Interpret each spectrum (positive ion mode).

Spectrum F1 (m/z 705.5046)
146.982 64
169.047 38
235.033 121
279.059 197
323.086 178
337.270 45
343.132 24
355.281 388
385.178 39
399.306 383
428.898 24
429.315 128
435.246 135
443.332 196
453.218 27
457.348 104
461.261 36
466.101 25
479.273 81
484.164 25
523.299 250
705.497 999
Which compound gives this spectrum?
Ranked ion formulas (unconfirmed): C36H75NaO9P+ (87% of fragment height). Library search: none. Retention time: 716 s.

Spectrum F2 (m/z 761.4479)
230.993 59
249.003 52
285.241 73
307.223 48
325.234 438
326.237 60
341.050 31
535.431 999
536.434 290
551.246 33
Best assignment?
A weak lead: SQDG 28:0, C37H70O12S, [M+Na]+. Estimated probability 0.69. Retention time: 723 s.
Annotated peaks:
  m/z 230.993 C6H8NaO6S+
  m/z 249.003 C6H10NaO7S+
  m/z 285.241 C17H33O3+
  m/z 307.223 C17H32NaO3+
  m/z 325.234 C17H34NaO4+
  m/z 535.431 C31H60NaO5+

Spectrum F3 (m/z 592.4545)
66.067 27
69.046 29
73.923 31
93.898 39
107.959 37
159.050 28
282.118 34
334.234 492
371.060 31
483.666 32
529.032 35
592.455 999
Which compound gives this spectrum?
Likely formula C33H63NO6 ([M+Na]+, ion C33H63NNaO6+). Class: Carboxylic acids and derivatives. A better scan would help confirm this. Estimated probability 0.84. Retention time: 724 s.
Annotated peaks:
  m/z 334.234 C18H33NNaO3+
  m/z 592.455 C33H63NNaO6+ (precursor)
Ranked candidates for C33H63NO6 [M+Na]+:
  CC(C)CCCCCCCCCCC(CC(=O)NCC(=O)O)OC(=O)CC(O)CCCCCCCCCC(C)C (in silico): 0.10
  COC(=O)CNC(=O)CC(CCCCCCCCCC(C)C)OC(=O)CC(O)CCCCCCCCCC(C)C (in silico): 0.04
  other: 0.86

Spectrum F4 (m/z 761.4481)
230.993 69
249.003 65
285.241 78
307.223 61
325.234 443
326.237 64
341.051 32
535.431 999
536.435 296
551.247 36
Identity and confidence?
A weak lead: SQDG 28:0, C37H70O12S, [M+Na]+. Estimated probability 0.69. Retention time: 725 s.
Annotated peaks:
  m/z 230.993 C6H8NaO6S+
  m/z 249.003 C6H10NaO7S+
  m/z 285.241 C17H33O3+
  m/z 307.223 C17H32NaO3+
  m/z 325.234 C17H34NaO4+
  m/z 535.431 C31H60NaO5+

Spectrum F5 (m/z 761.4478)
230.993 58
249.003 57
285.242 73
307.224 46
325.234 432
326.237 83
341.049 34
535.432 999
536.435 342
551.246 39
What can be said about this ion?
A weak lead: SQDG 28:0, C37H70O12S, [M+Na]+. Estimated probability 0.69. Retention time: 736 s.
Annotated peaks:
  m/z 230.993 C6H8NaO6S+
  m/z 249.003 C6H10NaO7S+
  m/z 285.242 C17H33O3+
  m/z 307.224 C17H32NaO3+
  m/z 325.234 C17H34NaO4+

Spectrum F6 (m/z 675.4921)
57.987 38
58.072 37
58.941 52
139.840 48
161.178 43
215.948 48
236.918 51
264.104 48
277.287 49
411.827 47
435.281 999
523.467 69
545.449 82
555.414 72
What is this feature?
Best ion formula, uncertain: C37H68N2NaO7+. Estimated probability 0.61. Retention time: 744 s.
Annotated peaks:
  m/z 264.104 C8H19NNaO7+
  m/z 435.281 C22H40N2NaO5+
  m/z 523.467 C31H64NaO4+
  m/z 545.449 C30H61N2O6+
  m/z 555.414 C34H55N2O4+
Ranked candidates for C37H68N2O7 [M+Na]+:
  CC(C)CCCCCCCC=CCCC(=O)OC(CCCCCCCCCCCC(C)C)CC(=O)NCC(=O)NC(CO)C(=O)O: 0.34
  other: 0.66

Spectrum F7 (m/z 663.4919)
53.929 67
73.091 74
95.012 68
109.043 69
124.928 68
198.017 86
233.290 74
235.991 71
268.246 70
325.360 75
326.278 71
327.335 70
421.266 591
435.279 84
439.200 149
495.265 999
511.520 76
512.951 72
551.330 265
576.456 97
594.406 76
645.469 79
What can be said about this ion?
Best ion formula, uncertain: C36H68N2NaO7+. Retention time: 744 s.

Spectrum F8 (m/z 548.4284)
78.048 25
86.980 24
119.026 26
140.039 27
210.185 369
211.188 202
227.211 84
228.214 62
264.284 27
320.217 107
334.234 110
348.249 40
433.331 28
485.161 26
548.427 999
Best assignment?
Likely formula C31H59NO5 ([M+Na]+, ion C31H59NNaO5+). Estimated probability 0.87. Retention time: 745 s.
Annotated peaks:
  m/z 210.185 C13H24NO+
  m/z 320.217 C17H31NNaO3+
  m/z 334.234 C18H33NNaO3+
  m/z 348.249 C19H35NNaO3+
  m/z 548.427 C31H59NNaO5+ (precursor)
Ranked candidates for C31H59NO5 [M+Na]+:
  2-(8-tetradecanoyloxypentadecanoylamino)acetic acid, CCCCCCCCCCCCCC(=O)OC(CCCCCCC)CCCCCCC(=O)NCC(=O)O: 0.10
  2-(8-tridecanoyloxyhexadecanoylamino)acetic acid, CCCCCCCCCCCCC(=O)OC(CCCCCCCC)CCCCCCC(=O)NCC(=O)O: 0.08
  CCCCCCCCCCCCCC(CC(=O)NCC(=O)O)OC(=O)CCCCCCCCCCCC (in silico): 0.07
  other: 0.75

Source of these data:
Source given for the study: environmental samples
Instrument: LTQ Orbitrap Elite
Run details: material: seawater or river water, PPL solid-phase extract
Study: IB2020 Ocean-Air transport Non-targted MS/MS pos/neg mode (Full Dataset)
